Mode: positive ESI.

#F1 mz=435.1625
Strong (above 25% of base peak): 435.164 [precursor]
Medium (5-25%): 89.060 [C4H9O2+] 99.044 [C5H7O2+] 125.096 [C8H13O+] 167.071 [C9H11O3+] 181.050 [C9H9O4+] 209.080 [C11H13O4+] 377.232
Weak (below 5%): 93.070 [C7H9+] 95.050 [C6H7O+] 95.086 [C7H11+] 107.086 [C8H11+] 109.065 [C7H9O+] 123.081 [C8H11O+] 149.060 [C9H9O2+] 153.091 [C9H13O2+] 177.055 [C10H9O3+] 208.072 [C11H12O4+•]
ID: Best ion formula, uncertain: C22H27O9+. Another ion of the same compound would help confirm this. Eluted at 3.9 min.

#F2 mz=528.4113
Strong (above 25% of base peak): 99.044 [C5H7O2+] 117.091 [C6H13O2+] 143.107 [C8H15O2+] 175.133 [C9H19O3+]
Medium (5-25%): 89.060 [C4H9O2+] 93.070 [C7H9+] 95.050 [C6H7O+] 95.086 [C7H11+] 107.086 [C8H11+] 109.065 [C7H9O+] 109.102 [C8H13+] 115.076 [C6H11O2+] 123.081 [C8H11O+] 125.096 [C8H13O+] 127.075 [C7H11O2+] 133.086 233.178 [C15H23NO+•] 447.350
ID: Best ion formula, uncertain: C26H58NO9+. Likely class: Organooxygen compounds. A better scan would help confirm this. Eluted at 3.9 min.

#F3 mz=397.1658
Strong (above 25% of base peak): 123.044 [C7H7O2+] 175.039 [C10H7O3+] 245.117 [C15H17O3+] 327.086 [C18H15O6+ (loss of C5H10)]
Medium (5-25%): 97.102 [C7H13+] 99.044 [C5H7O2+] 107.087 125.096 [C8H13O+] 147.044 [C9H7O2+] 151.039 [C8H7O3+] 163.039 [C9H7O3+] 165.055 [C9H9O3+] 177.055 [C10H9O3+] 189.115 205.050 [C11H9O4+] 227.131 246.120 328.089
ID: Best ion formula, uncertain: C23H25O6+. Eluted at 3.9 min.

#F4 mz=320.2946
Strong (above 25% of base peak): 91.055 [C7H7+] 320.295 [precursor]
Medium (5-25%): 100.112 [C6H14N+] 228.232 [C14H30NO+ (loss of C7H8)]
Weak (below 5%): 81.071 [C6H9+] 92.058 95.050 [C6H7O+] 95.086 [C7H11+] 109.065 [C7H9O+] 109.101 [C8H13+] 119.086 [C9H11+] 121.101 [C9H13+] 146.984 195.094 212.237 [C14H30N+] 221.055 229.239 303.199
ID: Best ion formula, uncertain: C21H38NO+. Eluted at 3.9 min.
Structure candidates for C21H38NO [M]+, most likely first: benzyl-(12-hydroxydodecyl)-dimethylazanium, C[N+](C)(CCCCCCCCCCCCO)Cc1ccccc1: 31%; CC[N+](CC)(CCCCCCCCCCO)Cc1ccccc1 (in silico): 6%; not listed: 63%

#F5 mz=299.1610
Strong (above 25% of base peak): 83.086 [C6H11+] 95.086 [C7H11+] 98.985 101.096 [C6H13O+] 107.086 [C8H11+] 125.096 [C8H13O+] 143.010 [C7H4NaO2+] 143.108 199.073 [C11H12NaO2+]
Medium (5-25%): 81.070 [C6H9+] 93.070 [C7H9+] 99.045 [C5H7O2+] 109.102 [C8H13+] 121.101 [C9H13+] 133.101 145.101 [C11H13+] 241.086 255.211
ID: Tentatively 13-Keto-8(14)-Podocarpen-18-oic acid, CC1(C(=O)O)CCCC2(C)C3CCC(=O)C=C3CCC12 (C17H24O3, [M+Na]+). Another ion of the same compound would help confirm this. Eluted at 4.0 min.

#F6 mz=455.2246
Strong (above 25% of base peak): 455.225 [precursor]
Medium (5-25%): 211.094 [C9H16NaO4+] 267.120 [C12H20NaO5+]
Weak (below 5%): 81.070 [C6H9+] 83.086 [C6H11+] 89.060 [C4H9O2+] 95.086 97.102 [C7H13+] 99.044 107.086 [C8H11+] 125.096 [C8H13O+] 133.086 135.081 171.102 [C9H15O3+] 189.112 [C9H17O4+] 212.097 245.138 [C12H21O5+] 268.123
ID: Best ion formula, uncertain: C21H36NaO9+. Eluted at 4.0 min.

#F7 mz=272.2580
Strong (above 25% of base peak): 272.258 [precursor]
Medium (5-25%): 87.045 [C4H7O2+] 186.221 [C12H28N+ (loss of C4H6O2)]
Weak (below 5%): 81.070 88.048 90.055 [C3H8NO2+] 93.070 95.086 [C7H11+] 114.092 [C6H12NO+] 132.102 [C6H14NO2+] 187.225
ID: [M]+ of C16H34NO2; probably 3-carboxypropyl-decyl-dimethylazanium, CCCCCCCCCC[N+](C)(C)CCCC(=O)O or a near isomer. Likely class: Fatty Acyls. Eluted at 4.0 min.
Structure candidates for C16H34NO2 [M]+, most likely first: 3-carboxypropyl-decyl-dimethylazanium, CCCCCCCCCC[N+](C)(C)CCCC(=O)O: 76%; not listed: 24%

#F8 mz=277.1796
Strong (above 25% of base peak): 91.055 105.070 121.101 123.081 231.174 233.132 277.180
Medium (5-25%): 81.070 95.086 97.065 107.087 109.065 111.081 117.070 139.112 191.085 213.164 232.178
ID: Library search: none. No formula scored well. Neutral losses: CH2O2 to 231.174, CH2O2 + H2O to 213.164. Low-mass fragments fit 123.081 C8H11O+, 121.101 C9H13+, 117.070 C9H9+, 111.081 C7H11O+, 109.065 C7H9O+, 105.070 C8H9+, 97.065 C6H9O+, 95.086 C7H11+, 91.055 C7H7+, 81.070 C6H9+. Eluted at 4.0 min.

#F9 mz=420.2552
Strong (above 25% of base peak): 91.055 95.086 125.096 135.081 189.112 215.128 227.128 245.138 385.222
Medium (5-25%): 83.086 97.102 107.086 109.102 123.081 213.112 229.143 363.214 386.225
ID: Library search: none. No formula scored well. Low-mass fragments fit 135.081 C9H11O+, 125.096 C8H13O+, 123.081 C8H11O+, 109.102 C8H13+, 107.086 C8H11+, 97.102 C7H13+, 95.086 C7H11+, 91.055 C7H7+, 83.086 C6H11+. Eluted at 4.0 min.

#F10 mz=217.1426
Strong (above 25% of base peak): 97.102 [C7H13+] 107.086 [C8H11+] 125.096 [C8H13O+ (loss of C3H8O3)] 135.080 [C9H11O+ (loss of C2H10O3)] 217.143 [precursor]
Medium (5-25%): 79.055 [C6H7+] 81.070 [C6H9+] 83.086 [C6H11+] 93.070 [C7H9+] 98.105 126.100 143.107 [C8H15O2+ (loss of C3H6O2)] 153.091 [C9H13O2+ (loss of C2H8O2)] 159.117 171.102 [C9H15O3+ (loss of C2H6O)] 171.138 [C10H19O2+ (loss of CH2O2)] 189.112 [C9H17O4+ (loss of C2H4)]
Weak (below 5%): 109.101
ID: Tentatively azelaic acid monoethyl ester, CCOC(=O)CCCCCCCC(=O)O (C11H20O4, [M+H]+). Eluted at 4.0 min.
Structure candidates for C11H20O4 [M+H]+, most likely first: azelaic acid monoethyl ester, CCOC(=O)CCCCCCCC(=O)O: 55%; Undecanedioic acid, O=C(O)CCCCCCCCCC(=O)O: 3%; not listed: 42%

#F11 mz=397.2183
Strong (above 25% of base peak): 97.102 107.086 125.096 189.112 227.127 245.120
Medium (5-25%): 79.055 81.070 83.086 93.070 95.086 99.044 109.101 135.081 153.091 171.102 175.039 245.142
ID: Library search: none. No formula scored well. Low-mass fragments fit 171.102 C9H15O3+, 135.081 C9H11O+, 125.096 C8H13O+, 109.101 C8H13+, 107.086 C8H11+, 99.044 C5H7O2+, 97.102 C7H13+, 95.086 C7H11+, 93.070 C7H9+, 83.086 C6H11+, 81.070 C6H9+, 79.055 C6H7+. Eluted at 4.0 min.

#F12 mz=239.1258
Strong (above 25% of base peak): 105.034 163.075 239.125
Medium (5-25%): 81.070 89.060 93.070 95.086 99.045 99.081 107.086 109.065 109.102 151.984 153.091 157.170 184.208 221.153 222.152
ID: Best ion formula, uncertain: C11H20NaO4+. The call may need more than this one scan. Eluted at 4.0 min.

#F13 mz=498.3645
Strong (above 25% of base peak): 89.060 [C4H9O2+] 115.076 [C6H11O2+] 117.091 [C6H13O2+] 133.086 175.133 [C9H19O3+]
Medium (5-25%): 81.070 [C6H9+] 83.086 [C6H11+] 93.070 [C7H9+] 95.086 [C7H11+] 97.065 [C6H9O+] 99.045 [C5H7O2+] 99.081 [C6H11O+] 107.086 [C8H11+] 125.096 [C8H13O+] 137.060 [C8H9O2+] 153.091 [C9H13O2+] 155.143 [C10H19O+] 233.175 [C12H25O4+]
ID: Best ion formula, uncertain: C24H52NO9+. Eluted at 4.0 min.

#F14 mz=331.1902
Strong (above 25% of base peak): 203.107 [C13H15O2+] 331.190 [precursor]
Medium (5-25%): 81.070 [C6H9+] 137.060 [C8H9O2+] 145.065 [C10H9O+] 167.070 [C9H11O3+] 171.080 [C12H11O+] 204.110 215.107 [C14H15O2+] 227.143 [C16H19O+] 285.185 [C19H25O2+ (loss of CH2O2)] 313.179 [C20H25O3+ (loss of H2O)]
Weak (below 5%): 95.086 157.101 [C12H13+] 199.148 267.175 [C19H23O+ (loss of CH2O2 + H2O)] 269.190 [C19H25O+ (loss of CH2O3)] 288.099
ID: Tentatively 15-Hydroxy-7-oxodehydroabietic acid, CC(C)(O)c1ccc2c(c1)C(=O)CC1C(C)(C(=O)O)CCCC21C (C20H26O4, [M+H]+). Likely class: Prenol lipids. Eluted at 4.0 min.
Structure candidates for C20H26O4 [M+H]+, most likely first: 15-Hydroxy-7-oxodehydroabietic acid, CC(C)(O)c1ccc2c(c1)C(=O)CC1C(C)(C(=O)O)CCCC21C: 60%; not listed: 40%

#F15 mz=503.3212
Strong (above 25% of base peak): 503.319 [precursor]
Weak (below 5%): 81.071 [C6H9+] 89.060 [C4H9O2+] 93.070 [C7H9+] 95.050 [C6H7O+] 95.086 [C7H11+] 99.044 [C5H7O2+] 107.086 [C8H11+] 109.065 [C7H9O+] 109.101 [C8H13+] 119.086 [C9H11+] 121.101 [C9H13+] 123.081 [C8H11O+] 125.096 [C8H13O+] 133.086 135.081 [C9H11O+] 149.096 [C10H13O+] 227.127 [C12H19O4+]
ID: Best ion formula, uncertain: C24H48NaO9+. Another ion of the same compound would help confirm this. Eluted at 4.0 min.

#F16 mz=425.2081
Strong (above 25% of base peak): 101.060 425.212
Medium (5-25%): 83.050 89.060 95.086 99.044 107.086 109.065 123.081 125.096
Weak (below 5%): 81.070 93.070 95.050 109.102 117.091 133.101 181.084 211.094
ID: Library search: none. Candidate ion formulas, none certain: C27H30NaO3+ (93% of fragment height). Low-mass fragments fit 125.096 C8H13O+, 123.081 C8H11O+, 109.065 C7H9O+, 107.086 C8H11+, 101.060 C5H9O2+, 99.044 C5H7O2+, 95.086 C7H11+, 89.060 C4H9O2+, 83.050 C5H7O+. Eluted at 4.0 min.

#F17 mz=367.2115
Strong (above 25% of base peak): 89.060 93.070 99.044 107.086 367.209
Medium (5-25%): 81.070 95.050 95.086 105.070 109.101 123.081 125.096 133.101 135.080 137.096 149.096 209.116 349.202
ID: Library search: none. Candidate ion formulas, none certain: C20H31O6+ (91% of fragment height). Under C20H31O6+: main product ions: 349.202 C20H29O5+, 149.096 C10H13O+, 137.096 C9H13O+, 135.080 C9H11O+, 125.096 C8H13O+, 123.081 C8H11O+, 109.101 C8H13+, 107.086 C8H11+, 105.070 C8H9+, 99.044 C5H7O2+, 95.086 C7H11+, 95.050 C6H7O+, 93.070 C7H9+, 89.060 C4H9O2+, 81.070 C6H9+. Neutral losses: H2O to 349.202. Eluted at 4.0 min.

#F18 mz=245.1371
Strong (above 25% of base peak): 83.086 97.102 107.086 124.087 125.096 189.112
Medium (5-25%): 79.055 81.071 97.065 109.103 115.076 126.100 135.080 153.093 171.104 190.115 203.083 227.131
ID: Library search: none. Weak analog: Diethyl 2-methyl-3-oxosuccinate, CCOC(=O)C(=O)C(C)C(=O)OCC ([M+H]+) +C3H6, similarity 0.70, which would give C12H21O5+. Candidate ion formulas, none certain: C12H21O5+ (60% of fragment height). Low-mass fragments fit 125.096 C8H13O+, 124.087 C6H10N3+, 115.076 C6H11O2+, 107.086 C8H11+, 97.102 C7H13+, 97.065 C6H9O+, 83.086 C6H11+, 81.071 C6H9+, 79.055 C6H7+. Eluted at 4.1 min.

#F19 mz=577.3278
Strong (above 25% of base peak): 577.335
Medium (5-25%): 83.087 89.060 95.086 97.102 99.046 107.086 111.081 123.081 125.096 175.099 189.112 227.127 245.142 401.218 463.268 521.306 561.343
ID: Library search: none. No formula scored well. Low-mass fragments fit 125.096 C8H13O+, 123.081 C8H11O+, 111.081 C7H11O+, 107.086 C8H11+, 97.102 C7H13+, 95.086 C7H11+, 89.060 C4H9O2+. Eluted at 4.1 min.

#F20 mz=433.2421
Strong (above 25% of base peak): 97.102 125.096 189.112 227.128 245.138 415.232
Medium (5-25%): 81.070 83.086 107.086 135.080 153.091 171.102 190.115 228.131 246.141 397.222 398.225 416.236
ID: Likely magnesium adduct ion: MgC18H39N3O5S+. Eluted at 4.1 min.

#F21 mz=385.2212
Strong (above 25% of base peak): 83.086 [C6H11+] 95.086 [C7H11+] 97.102 [C7H13+] 109.101 [C8H13+] 125.096 [C8H13O+] 189.112 [C9H17O4+] 227.128 [C12H19O4+] 385.221 [precursor]
Medium (5-25%): 81.070 [C6H9+] 89.060 [C4H9O2+] 93.070 [C7H9+] 99.044 [C5H7O2+] 107.086 [C8H11+] 111.081 [C7H11O+] 135.080 [C9H11O+] 137.060 [C8H9O2+] 159.104 175.097 [C8H15O4+]
ID: Best ion formula, uncertain: C20H33O7+. Another ion of the same compound would help confirm this. Eluted at 4.1 min.

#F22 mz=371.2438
Strong (above 25% of base peak): 81.070 [C6H9+] 95.086 [C7H11+] 97.102 [C7H13+] 107.086 [C8H11+] 109.101 [C8H13+] 125.096 [C8H13O+] 173.117 [C9H17O3+] 229.143 [C12H21O4+] 371.242 [precursor]
Medium (5-25%): 79.055 [C6H7+] 83.086 [C6H11+] 93.070 [C7H9+] 99.045 [C5H7O2+] 119.086 [C9H11+] 155.107 [C9H15O2+] 199.133 [C11H19O3+] 268.263 343.080
ID: Best ion formula, uncertain: C20H35O6+. A better scan would help confirm this. Eluted at 4.1 min.

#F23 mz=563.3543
Strong (above 25% of base peak): 563.359 [precursor]
Medium (5-25%): 81.071 [C6H9+] 89.060 95.086 [C7H11+] 97.065 [C6H9O+] 97.102 [C7H13+] 107.086 [C8H11+] 123.081 [C8H11O+] 125.096 [C8H13O+] 141.091 [C8H13O2+] 189.113 [C9H17O4+] 227.127 [C12H19O4+] 245.137 [C12H21O5+] 387.237
Weak (below 5%): 95.050 [C6H7O+] 99.045 [C5H7O2+] 109.065 [C7H9O+] 217.142
ID: Best ion formula, uncertain: C30H52NaO8+. Another ion of the same compound would help confirm this. Eluted at 4.1 min.

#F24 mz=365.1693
Strong (above 25% of base peak): 146.982 [C2H5NaO4P+] 265.081 [C8H19NaO6P+] 365.169 [precursor]
Medium (5-25%): 164.992 [C2H7NaO5P+] 247.070 [C8H17NaO5P+]
Weak (below 5%): 141.088 [C6H14NaO2+] 203.044 [C6H13NaO4P+] 221.055 [C6H15NaO5P+] 248.074 266.084 321.143 [C12H27NaO6P+ (loss of C2H4O)]
ID: Likely bis(2-butoxyethyl) 2-hydroxyethyl phosphate, CCCCOCCOP(=O)(OCCO)OCCOCCCC (C14H31O7P, [M+Na]+). Likely class: Organic phosphoric acids and derivatives. Eluted at 4.1 min.
Structure candidates for C14H31O7P [M+Na]+, most likely first: bis(2-butoxyethyl) 2-hydroxyethyl phosphate, CCCCOCCOP(=O)(OCCO)OCCOCCCC: 74%; not listed: 26%

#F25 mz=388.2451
Strong (above 25% of base peak): 98.985 [H4O4P+] 101.096 [C6H13O+] 143.010 [C2H8O5P+] 243.099 [C8H20O6P+] 343.188 [C14H32O7P+ (loss of C2H7N)]
Medium (5-25%): 83.086 [C6H11+] 89.060 [C4H9O2+] 125.000 [C2H6O4P+] 187.037 [C4H12O6P+] 199.073 [C6H16O5P+] 244.102 344.191
Weak (below 5%): 169.026 225.089 299.161 [C12H28O6P+ (loss of C4H11NO)]
ID: C16H39NO7P+; most likely C16H35O7P as [M+NH4]+. No structure assigned. Likely class: Organic phosphoric acids and derivatives. Eluted at 4.1 min.
Structure candidates for C16H35O7P [M+NH4]+, most likely first: CCCCOCCOP(=O)(OCCOCC)OCCOCCCC (in silico): 10%; not listed: 90%

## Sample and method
Listed for the study as a whole: Homo sapiens, environmental samples
MS platform: Orbitrap (Q-Exactive)
Study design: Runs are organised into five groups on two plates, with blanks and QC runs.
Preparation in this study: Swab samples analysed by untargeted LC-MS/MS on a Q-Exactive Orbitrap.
This injection: material: swab
MassIVE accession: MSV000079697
